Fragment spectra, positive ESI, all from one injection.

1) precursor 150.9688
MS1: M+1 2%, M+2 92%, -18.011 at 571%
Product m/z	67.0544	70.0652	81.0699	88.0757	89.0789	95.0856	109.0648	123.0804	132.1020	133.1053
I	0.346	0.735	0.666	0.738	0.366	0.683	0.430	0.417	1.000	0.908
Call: No confident match or formula. It comes off at 10.0 min. Collision energy 40.

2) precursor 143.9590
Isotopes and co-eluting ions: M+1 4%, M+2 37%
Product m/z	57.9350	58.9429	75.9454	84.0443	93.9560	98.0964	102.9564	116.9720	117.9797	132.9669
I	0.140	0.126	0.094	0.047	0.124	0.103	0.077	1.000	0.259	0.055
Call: Likely inorganic or metal-containing ion. (p = 0.80). It comes off at 10.0 min. Collision energy 40.

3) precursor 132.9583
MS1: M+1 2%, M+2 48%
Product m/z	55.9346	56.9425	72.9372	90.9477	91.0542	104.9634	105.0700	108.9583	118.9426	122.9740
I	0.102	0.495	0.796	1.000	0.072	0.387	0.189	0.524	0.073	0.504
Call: Likely inorganic or metal-containing ion. (p = 0.80). It comes off at 10.0 min. Collision energy 40.

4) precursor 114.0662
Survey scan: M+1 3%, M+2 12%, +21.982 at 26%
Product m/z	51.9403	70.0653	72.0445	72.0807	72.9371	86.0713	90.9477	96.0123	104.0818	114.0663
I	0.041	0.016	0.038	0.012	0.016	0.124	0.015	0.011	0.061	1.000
annotation	-	-	C3H6NO+	-	-	C3H8N3+	-	-	-	C4H8N3O+ (precursor)
Call: [M+H]+ of C4H7N3O; best candidate, uncertain: Creatinine, CN1CC(=O)NC1=N. (p = 0.68). It comes off at 10.0 min. Collision energy 40.
Possible structures (probability): Creatinine, CN1CC(=O)NC1=N as [M+H]+: 0.68 | Creatine, CN(CC(=O)O)C(=N)N as [M+H-H2O]+: 0.07 | not listed: 0.25

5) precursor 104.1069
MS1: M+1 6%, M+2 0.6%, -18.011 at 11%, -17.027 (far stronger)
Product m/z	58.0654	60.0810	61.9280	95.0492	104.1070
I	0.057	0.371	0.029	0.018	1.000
annotation	C3H8N+ dimethyliminium	C3H10N+ protonated trimethylamine	-	-	C5H14NO+ (precursor)
Call: Likely Choline, C[N+](C)(C)CCO (C5H14NO, [M]+). Likely class: Organonitrogen compounds. (p = 0.85). It comes off at 10.0 min. Collision energy 40.
Possible structures for C5H14NO [M]+ (probability): Choline, C[N+](C)(C)CCO: 0.85 | not listed: 0.15

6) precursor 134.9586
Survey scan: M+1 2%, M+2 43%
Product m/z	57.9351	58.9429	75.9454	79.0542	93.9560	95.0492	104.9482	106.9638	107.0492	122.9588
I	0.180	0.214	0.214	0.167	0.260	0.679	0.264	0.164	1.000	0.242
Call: Likely inorganic or metal-containing ion. (p = 0.80). It comes off at 10.0 min. Collision energy 40.

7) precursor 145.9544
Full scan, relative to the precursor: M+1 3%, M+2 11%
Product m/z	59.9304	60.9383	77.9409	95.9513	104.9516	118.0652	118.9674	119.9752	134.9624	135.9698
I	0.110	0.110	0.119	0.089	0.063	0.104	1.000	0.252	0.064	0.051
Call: Likely inorganic or metal-containing ion. (p = 0.80). It comes off at 10.0 min. Collision energy 40.

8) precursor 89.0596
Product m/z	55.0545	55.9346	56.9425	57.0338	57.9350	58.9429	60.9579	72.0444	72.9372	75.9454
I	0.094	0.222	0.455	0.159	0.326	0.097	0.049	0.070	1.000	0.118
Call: Likely inorganic or metal-containing ion. (p = 0.80) The spectrum may be mixed. It comes off at 10.0 min. Collision energy 40.

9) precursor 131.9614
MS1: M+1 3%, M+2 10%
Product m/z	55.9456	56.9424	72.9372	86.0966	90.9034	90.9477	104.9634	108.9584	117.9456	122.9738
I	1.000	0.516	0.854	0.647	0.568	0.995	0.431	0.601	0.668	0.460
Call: Likely inorganic or metal-containing ion. (p = 0.80). It comes off at 10.0 min. Collision energy 40.

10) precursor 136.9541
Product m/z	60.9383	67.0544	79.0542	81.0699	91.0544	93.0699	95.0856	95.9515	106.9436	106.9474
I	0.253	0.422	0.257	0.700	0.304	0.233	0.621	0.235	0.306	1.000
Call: Likely inorganic or metal-containing ion. A better scan would help confirm this. (p = 0.78) The spectrum may be mixed. It comes off at 10.0 min. Collision energy 40.

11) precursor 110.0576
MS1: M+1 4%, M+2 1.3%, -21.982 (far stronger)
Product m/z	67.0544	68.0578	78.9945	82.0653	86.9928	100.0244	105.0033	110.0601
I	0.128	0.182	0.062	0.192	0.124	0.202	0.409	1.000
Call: Unassigned. It comes off at 10.0 min. Collision energy 40.

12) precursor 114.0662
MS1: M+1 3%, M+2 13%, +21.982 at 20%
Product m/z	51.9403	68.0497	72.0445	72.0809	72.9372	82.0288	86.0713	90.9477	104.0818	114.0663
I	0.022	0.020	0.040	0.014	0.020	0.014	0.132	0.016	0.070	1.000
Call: [M+H]+ of C4H7N3O; best candidate, uncertain: Creatinine, CN1CC(=O)NC1=N. It comes off at 10.1 min. Collision energy 40.

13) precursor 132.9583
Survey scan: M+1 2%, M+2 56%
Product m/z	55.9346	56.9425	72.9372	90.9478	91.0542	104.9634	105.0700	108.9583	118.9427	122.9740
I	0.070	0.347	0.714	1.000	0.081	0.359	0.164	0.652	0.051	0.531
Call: Likely inorganic or metal-containing ion. (p = 0.80). It comes off at 10.1 min. Collision energy 40.

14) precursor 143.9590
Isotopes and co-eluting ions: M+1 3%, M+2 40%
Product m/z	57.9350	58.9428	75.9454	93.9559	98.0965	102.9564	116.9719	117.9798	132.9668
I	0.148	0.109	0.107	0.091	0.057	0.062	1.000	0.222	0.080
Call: Likely inorganic or metal-containing ion. (p = 0.80). It comes off at 10.1 min. Collision energy 40.

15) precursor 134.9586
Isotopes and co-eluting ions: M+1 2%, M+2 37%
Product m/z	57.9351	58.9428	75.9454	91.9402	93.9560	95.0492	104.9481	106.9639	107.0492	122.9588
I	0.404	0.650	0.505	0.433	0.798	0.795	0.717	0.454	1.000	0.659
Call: Likely inorganic or metal-containing ion. (p = 0.80). It comes off at 10.1 min. Collision energy 40.

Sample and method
Source: Homo sapiens
MS platform: Thermo Q Exactive HF-X Orbitrap
Treatment: beta-glucan
Method: reversed phase C18, positive mode
Material: monocytes (cultured cells)
Sample: chromatography: Reversed phase; ACQUITY UPLC BEH C18 (100 x 2.1mm,1.7um); sample source: Cultured cells
Project: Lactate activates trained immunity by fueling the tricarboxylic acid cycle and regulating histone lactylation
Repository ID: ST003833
